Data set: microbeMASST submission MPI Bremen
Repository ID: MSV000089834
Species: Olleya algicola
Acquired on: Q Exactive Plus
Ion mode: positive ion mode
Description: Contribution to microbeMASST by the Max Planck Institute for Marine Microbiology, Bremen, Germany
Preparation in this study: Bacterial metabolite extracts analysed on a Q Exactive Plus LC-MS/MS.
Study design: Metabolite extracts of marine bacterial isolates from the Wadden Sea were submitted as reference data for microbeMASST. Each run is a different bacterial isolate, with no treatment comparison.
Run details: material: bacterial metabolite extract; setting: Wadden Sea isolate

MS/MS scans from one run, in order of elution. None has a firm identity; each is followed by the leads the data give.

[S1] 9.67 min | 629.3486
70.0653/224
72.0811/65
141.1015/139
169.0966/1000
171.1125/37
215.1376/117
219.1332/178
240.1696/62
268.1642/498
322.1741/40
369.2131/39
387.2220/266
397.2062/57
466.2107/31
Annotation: Fragments with one fitting formula: 72.0811 C4H10N+, 70.0653 C4H8N+. Often a marker: 70.0653 (proline immonium); isomers are possible.

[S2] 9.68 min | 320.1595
70.0655/508 C4H8N+
84.0446/23
86.0964/20
120.0803/25
127.0863/1000 C6H11N2O+
155.0810/439 C7H11N2O2+
166.0862/30
263.1374/185 C14H19N2O3+ (C2H3NO lost)
303.1323/21
Annotation: Likely Gly-Pro-Phe, NCC(=O)N1CCCC1C(=O)NC(Cc1ccccc1)C(=O)O or a close isomer (C16H21N3O4, [M+H]+). Likely class: Polypeptides.
Ranked candidates for C16H21N3O4 [M+H]+: Gly-Pro-Phe, NCC(=O)N1CCCC1C(=O)NC(Cc1ccccc1)C(=O)O 0.78 | something else 0.22

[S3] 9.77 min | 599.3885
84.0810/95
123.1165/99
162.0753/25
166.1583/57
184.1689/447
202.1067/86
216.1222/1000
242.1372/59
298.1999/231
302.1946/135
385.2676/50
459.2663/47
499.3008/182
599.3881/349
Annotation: Candidate ion formulas, none certain: C31H55N2O9+, score 0.13. Fragments with one fitting formula: 166.1583 C11H20N+, 123.1165 C9H15+, 84.0810 C5H10N+.
